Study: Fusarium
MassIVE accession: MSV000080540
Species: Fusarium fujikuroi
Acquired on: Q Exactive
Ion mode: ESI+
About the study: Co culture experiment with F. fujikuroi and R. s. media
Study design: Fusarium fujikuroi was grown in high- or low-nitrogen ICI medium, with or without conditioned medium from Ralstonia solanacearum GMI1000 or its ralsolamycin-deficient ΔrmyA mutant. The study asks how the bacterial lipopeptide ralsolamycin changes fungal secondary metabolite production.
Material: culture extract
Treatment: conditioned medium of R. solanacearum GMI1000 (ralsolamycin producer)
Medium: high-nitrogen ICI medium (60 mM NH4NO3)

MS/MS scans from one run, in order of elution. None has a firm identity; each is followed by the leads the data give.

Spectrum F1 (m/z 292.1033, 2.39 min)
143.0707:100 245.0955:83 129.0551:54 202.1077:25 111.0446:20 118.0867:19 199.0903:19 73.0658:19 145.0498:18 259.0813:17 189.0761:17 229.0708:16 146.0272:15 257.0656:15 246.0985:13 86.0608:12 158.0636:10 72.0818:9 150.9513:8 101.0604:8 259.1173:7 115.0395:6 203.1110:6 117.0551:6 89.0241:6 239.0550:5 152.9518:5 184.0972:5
Fragments with one fitting formula: 129.0551 C6H9O3+, 118.0867 C5H12NO2+, 117.0551 C5H9O3+, 115.0395 C5H7O3+, 111.0446 C6H7O2+, 101.0604 C5H9O2+, 89.0241 C3H5O3+, 86.0608 C4H8NO+. Formula: undetermined. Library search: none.

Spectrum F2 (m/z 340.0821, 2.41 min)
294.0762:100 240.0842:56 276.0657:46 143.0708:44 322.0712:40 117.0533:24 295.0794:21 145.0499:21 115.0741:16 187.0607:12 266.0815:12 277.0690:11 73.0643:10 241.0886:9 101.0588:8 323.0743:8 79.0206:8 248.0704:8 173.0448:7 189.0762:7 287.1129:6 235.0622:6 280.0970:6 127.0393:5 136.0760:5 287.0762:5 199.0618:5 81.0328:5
Best ion formula, uncertain: C18H14NO6+.

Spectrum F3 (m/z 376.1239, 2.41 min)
130.1596:100 243.0876:56[C11H15O6+] 107.0497:45[C7H7O+] 73.0659:29[C4H9O+] 197.0815:28[C10H13O4+] 100.1129:27 101.0606:26[C5H9O2+] 161.0236:26[C9H5O3+] 279.0656:22 123.0445:20[C7H7O2+] 151.0392:19[C8H7O3+] 179.0343:17[C9H7O4+] 143.0706:17 86.0974:13 115.0758:13[C6H11O2+] 357.1169:12 297.0475:12 145.0501:11[C6H9O4+] 117.0551:11[C5H9O3+] 131.1631:10 297.0827:10[C10H17O10+ (loss of C5H5N)] 135.0444:9[C8H7O2+] 166.0536:9 315.0687:9 313.0843:8 57.0345:8[C3H5O+] 357.0781:8 237.0757:7[C12H13O5+]
Best ion formula, uncertain: C15H22NO10+. Confidence 0.82.

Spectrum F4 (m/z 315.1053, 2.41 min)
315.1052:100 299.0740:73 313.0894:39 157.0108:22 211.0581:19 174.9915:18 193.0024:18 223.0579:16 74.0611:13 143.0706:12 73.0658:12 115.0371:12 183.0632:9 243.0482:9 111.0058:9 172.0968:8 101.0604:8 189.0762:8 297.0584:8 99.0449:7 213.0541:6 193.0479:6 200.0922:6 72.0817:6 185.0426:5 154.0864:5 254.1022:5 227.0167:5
Neutral losses: C5H8O4 to 183.0632. Fragments with one fitting formula: 101.0604 C5H9O2+, 99.0449 C5H7O2+. Formula: undetermined. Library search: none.

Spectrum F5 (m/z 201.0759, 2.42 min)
101.0241:100[C4H5O3+] 73.0658:95[C4H9O+] 101.0604:86[C5H9O2+] 86.0608:38 156.1020:15 201.0764:14[C9H13O5+ precursor] 128.0710:12 73.0294:12[C3H5O2+] 113.0602:10[C6H9O2+ (loss of C3H4O3)] 69.0709:9[C5H9+] 129.0551:6[C6H9O3+ (loss of C3H4O2)] 114.0918:5 102.0637:5 102.0273:5 155.0704:4[C8H11O3+ (loss of CH2O2)] 85.0656:4[C5H9O+] 74.0691:4 71.0501:4 85.0292:3 111.0446:3
Best ion formula, uncertain: C9H13O5+. This scan alone may not settle the call. Confidence 0.76.

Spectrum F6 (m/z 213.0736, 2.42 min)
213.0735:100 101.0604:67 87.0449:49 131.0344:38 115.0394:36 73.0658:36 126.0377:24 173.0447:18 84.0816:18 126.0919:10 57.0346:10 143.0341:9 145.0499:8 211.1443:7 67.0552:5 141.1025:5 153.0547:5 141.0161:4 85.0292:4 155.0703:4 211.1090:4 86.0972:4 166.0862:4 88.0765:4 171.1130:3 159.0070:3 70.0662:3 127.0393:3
Fragments with one fitting formula: 131.0344 C5H7O4+, 115.0394 C5H7O3+, 101.0604 C5H9O2+, 87.0449 C4H7O2+, 85.0292 C4H5O2+. Formula: undetermined. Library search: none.

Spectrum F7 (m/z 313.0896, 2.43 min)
313.0896:100[C12H18NaO8+ precursor] 143.0706:41 224.0895:15 185.0425:14[C6H10NaO5+] 73.0658:12[C4H9O+] 259.0814:9[C11H15O7+ (loss of CH3NaO)] 223.0579:7[C9H12NaO5+ (loss of C3H6O3)] 115.0373:7[C3H8NaO3+] 189.0761:7[C8H13O5+] 145.0498:6[C6H9O4+] 234.9946:5 202.1078:5 89.0242:4[C3H5O3+] 144.0738:4 101.0604:4[C5H9O2+] 193.0025:3 174.9918:3 243.0479:3[C8H12NaO7+ (loss of C4H6O)] 117.0549:3[C5H9O3+] 254.1027:3 134.9793:3 297.0586:3[C11H14NaO8+ (loss of CH4)] 115.0758:2[C6H11O2+] 253.0047:2 152.9896:2 226.1080:2 215.0538:2[C7H12NaO6+ (loss of C5H6O2)] 171.0652:2[C8H11O4+]
Best ion formula, uncertain: C12H18NaO8+. Confidence 0.65.

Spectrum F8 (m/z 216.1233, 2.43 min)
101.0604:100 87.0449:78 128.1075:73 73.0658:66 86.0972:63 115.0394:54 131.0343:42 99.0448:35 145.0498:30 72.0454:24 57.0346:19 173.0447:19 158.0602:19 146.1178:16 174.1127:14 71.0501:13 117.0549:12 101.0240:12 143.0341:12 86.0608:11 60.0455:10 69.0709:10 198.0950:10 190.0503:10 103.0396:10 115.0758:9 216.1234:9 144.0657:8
Neutral losses: C2H2O to 174.1127. Fragments with one fitting formula: 146.1178 C7H16NO2+, 144.0657 C6H10NO3+, 128.1075 C7H14NO+, 117.0549 C5H9O3+, 115.0758 C6H11O2+, 115.0394 C5H7O3+, 103.0396 C4H7O3+, 101.0604 C5H9O2+, 101.0240 C4H5O3+, 99.0448 C5H7O2+, 87.0449 C4H7O2+, 86.0972 C5H12N+, 86.0608 C4H8NO+. Often a marker: 86.0972 (leucine or isoleucine immonium); isomers are possible. Candidate ion formulas, none certain: C10H18NO4+, score 0.40. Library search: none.

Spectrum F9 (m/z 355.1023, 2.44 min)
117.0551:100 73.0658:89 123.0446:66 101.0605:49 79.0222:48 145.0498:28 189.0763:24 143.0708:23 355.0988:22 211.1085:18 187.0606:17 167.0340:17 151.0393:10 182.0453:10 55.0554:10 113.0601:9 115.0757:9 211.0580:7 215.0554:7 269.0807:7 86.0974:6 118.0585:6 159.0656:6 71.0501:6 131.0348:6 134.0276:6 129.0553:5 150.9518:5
Fragments with one fitting formula: 129.0553 C6H9O3+, 123.0446 C7H7O2+, 117.0551 C5H9O3+, 115.0757 C6H11O2+, 113.0601 C6H9O2+, 101.0605 C5H9O2+, 86.0974 C5H12N+, 71.0501 C4H7O+. Formula: undetermined. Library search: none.

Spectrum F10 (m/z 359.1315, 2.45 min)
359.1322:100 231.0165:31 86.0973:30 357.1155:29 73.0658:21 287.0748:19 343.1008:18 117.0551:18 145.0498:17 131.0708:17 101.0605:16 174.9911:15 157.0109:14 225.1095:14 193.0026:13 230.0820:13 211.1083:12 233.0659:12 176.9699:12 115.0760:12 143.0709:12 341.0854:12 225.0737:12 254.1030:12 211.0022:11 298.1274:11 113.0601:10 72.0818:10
Fragments with one fitting formula: 131.0708 C6H11O3+, 117.0551 C5H9O3+, 115.0760 C6H11O2+, 113.0601 C6H9O2+, 101.0605 C5H9O2+, 86.0973 C5H12N+. Often a marker: 86.0973 (leucine or isoleucine immonium); isomers are possible. Formula: undetermined. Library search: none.

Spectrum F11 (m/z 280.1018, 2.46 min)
262.0898:100 117.0550:68[C5H9O3+] 129.0551:58[C6H9O3+] 145.0498:56[C6H9O4+] 73.0658:43[C4H9O+] 180.9846:41 245.0659:40[C10H13O7+ (loss of H2O + NH3)] 209.0924:37 101.0605:36[C5H9O2+] 79.0222:31 120.0813:28 143.0707:27 127.0759:26[C7H11O2+] 70.0662:25 121.0847:24 191.1185:21 162.9736:20 263.0935:19 180.0635:18 216.1230:17 101.0241:17[C4H5O3+] 181.0980:17 175.0605:16[C7H11O5+] 128.1075:14 232.1160:13 105.0377:12 245.1018:11 149.0234:11[C8H5O3+]
Best ion formula, uncertain: C10H18NO8+. This scan alone may not settle the call. Confidence 0.78.

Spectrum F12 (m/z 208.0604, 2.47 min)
162.0551:100[C9H8NO2+ (loss of CH2O2)] 208.0607:29[C10H10NO4+ precursor] 163.0585:10 107.0497:7[C7H7O+] 86.0972:6 119.0529:6 181.1339:4 153.1388:4 79.0221:4
Best ion formula, uncertain: C10H10NO4+. This spectrum alone may not be enough to confirm it. Confidence 0.84.
Possible structures for C10H9NO4 [M+H]+ (probability): O=C1NC(C(=O)O)Cc2ccc(O)cc21, p=0.09 | JS-1, O=C(O)C1Cc2cc(O)c(O)cc2C=N1, p=0.03 | something else, p=0.88

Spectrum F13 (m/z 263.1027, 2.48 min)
245.0921:100[C13H13N2O3+ (loss of H2O)] 203.0818:88[C11H11N2O2+ (loss of C2H4O2)] 175.0869:54[C10H11N2O+ (loss of C3H4O3)] 204.9653:22 246.0954:17 113.0602:14[C6H9O2+] 91.0550:14[C7H7+] 115.0394:14[C5H7O3+] 120.0812:13[C8H10N+] 130.0656:11[C9H8N+] 204.0853:11 87.0449:8[C4H7O2+] 79.0221:6 261.1247:6 176.0903:6 70.0662:5[C4H8N+] 189.0764:5 105.0375:5 116.0710:5[C5H10NO2+] 136.0760:4[C8H10NO+] 73.0658:4[C4H9O+] 148.9718:4 61.0117:4 157.0758:4 71.0502:4 205.0502:4 142.9507:3 86.0609:3
[M+H]+ of C13H14N2O4; a weak lead is O=C(O)CC1NC(=O)C(Cc2ccccc2)NC1=O or something close to it. Confidence 0.51.
Possible structures for C13H14N2O4 [M+H]+ (probability): O=C(O)CC1NC(=O)C(Cc2ccccc2)NC1=O, p=0.42 | something else, p=0.58

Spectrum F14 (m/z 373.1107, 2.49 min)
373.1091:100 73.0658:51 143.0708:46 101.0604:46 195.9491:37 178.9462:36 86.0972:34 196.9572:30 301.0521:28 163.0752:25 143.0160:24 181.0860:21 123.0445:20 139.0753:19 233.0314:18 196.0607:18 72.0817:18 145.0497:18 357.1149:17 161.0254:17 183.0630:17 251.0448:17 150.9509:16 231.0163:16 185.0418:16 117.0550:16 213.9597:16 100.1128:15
Fragments with one fitting formula: 123.0445 C7H7O2+, 117.0550 C5H9O3+, 101.0604 C5H9O2+, 100.1128 C6H14N+, 86.0972 C5H12N+, 72.0817 C4H10N+. Often a marker: 86.0972 (leucine or isoleucine immonium); isomers are possible. Formula: undetermined. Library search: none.

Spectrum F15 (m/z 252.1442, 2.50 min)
143.0706:100 73.0658:27[C4H9O+] 110.0606:16 129.0551:16[C6H9O3+] 101.0605:15[C5H9O2+] 206.0815:14 215.0916:10 117.0550:10[C5H9O3+] 121.0288:10[C7H5O2+] 150.9513:10 144.0741:9 152.9517:8 151.0729:8 143.0342:7 164.0707:7[C9H10NO2+ (loss of CH12O4)] 168.9618:7 151.0392:6 201.0763:6 111.0446:6[C6H7O2+] 115.0394:5[C5H7O3+] 131.0707:5[C6H11O3+] 212.0919:5 171.9599:4 136.0758:4 236.0900:4 145.0497:4 199.0601:4 87.0449:4
Ion C10H22NO6+, likely [M+NH4]+ of C10H18O6; structure open. Confidence 0.90.

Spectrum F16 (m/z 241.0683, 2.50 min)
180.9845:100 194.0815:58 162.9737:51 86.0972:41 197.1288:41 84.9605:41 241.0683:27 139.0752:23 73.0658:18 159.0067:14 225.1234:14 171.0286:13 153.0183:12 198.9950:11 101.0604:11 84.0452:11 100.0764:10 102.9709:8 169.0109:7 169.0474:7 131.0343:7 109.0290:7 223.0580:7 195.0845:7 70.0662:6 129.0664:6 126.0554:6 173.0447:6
Fragments with one fitting formula: 101.0604 C5H9O2+. Formula: undetermined. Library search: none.

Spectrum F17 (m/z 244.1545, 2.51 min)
86.0972:100[C5H12N+] 197.1289:29 175.0868:20 73.0658:16[C4H9O+] 117.0550:16[C5H9O3+] 203.0817:15 152.9895:14 134.9791:13 101.0241:12[C4H5O3+] 156.0655:10[C7H10NO3+ (loss of C5H12O)] 91.0550:10[C7H7+] 225.1235:10 84.0452:9[C4H6NO+] 171.0288:8 70.0662:8[C4H8N+] 153.0182:8 101.0604:8[C5H9O2+] 145.0497:8[C6H9O4+ (loss of C6H13N)] 164.0835:8 57.0346:8[C3H5O+] 120.0813:7[C8H10N+] 72.0818:7[C4H10N+] 131.0343:6[C5H7O4+] 111.0446:6[C6H7O2+] 84.9605:6 126.0555:5[C6H8NO2+] 85.0292:5[C4H5O2+] 129.0552:5[C6H9O3+]
Best ion formula, uncertain: C12H22NO4+. Likely class: Carboxylic acids and derivatives. Confidence 0.60.

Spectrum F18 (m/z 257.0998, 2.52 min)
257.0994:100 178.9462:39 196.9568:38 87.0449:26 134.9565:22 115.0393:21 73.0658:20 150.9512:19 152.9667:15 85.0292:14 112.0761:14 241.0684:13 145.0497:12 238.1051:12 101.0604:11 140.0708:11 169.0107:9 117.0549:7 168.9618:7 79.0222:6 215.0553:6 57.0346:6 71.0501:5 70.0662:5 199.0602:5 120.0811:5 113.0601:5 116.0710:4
Fragments with one fitting formula: 140.0708 C7H10NO2+, 120.0811 C8H10N+, 117.0549 C5H9O3+, 116.0710 C5H10NO2+, 115.0393 C5H7O3+, 113.0601 C6H9O2+, 112.0761 C6H10NO+, 101.0604 C5H9O2+, 87.0449 C4H7O2+, 85.0292 C4H5O2+. Formula: undetermined. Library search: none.

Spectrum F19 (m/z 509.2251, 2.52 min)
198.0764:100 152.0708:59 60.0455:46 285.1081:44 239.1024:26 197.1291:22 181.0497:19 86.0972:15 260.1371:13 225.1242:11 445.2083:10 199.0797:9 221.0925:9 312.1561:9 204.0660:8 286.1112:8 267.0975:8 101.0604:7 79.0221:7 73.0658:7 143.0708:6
Fragments with one fitting formula: 101.0604 C5H9O2+, 86.0972 C5H12N+. Often a marker: 86.0972 (leucine or isoleucine immonium); isomers are possible. Formula: undetermined. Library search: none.
